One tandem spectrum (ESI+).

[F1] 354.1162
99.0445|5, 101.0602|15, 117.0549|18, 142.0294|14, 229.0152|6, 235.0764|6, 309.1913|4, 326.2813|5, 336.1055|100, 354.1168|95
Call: Neutral losses: H2O to 336.1055. Candidate ion formulas, none certain: C20H20NO3S+ 0.64; C14H21NNaO8+ 0.16. If right, neutral C20H19NO3S, [M+H]+. If C20H20NO3S+: assigned ions: 336.1055 C20H18NO2S+, 235.0764 C16H11O2+, 117.0549 C5H9O3+, 101.0602 C5H9O2+, 99.0445 C5H7O2+. RT = 5.1 min

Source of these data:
Acquired on: Q Exactive
Run details: run type: blank; method: C18 reverse phase, Q Exactive
Data set: DOM samples from Aruba 2019
Keywords: dissolved organic matter
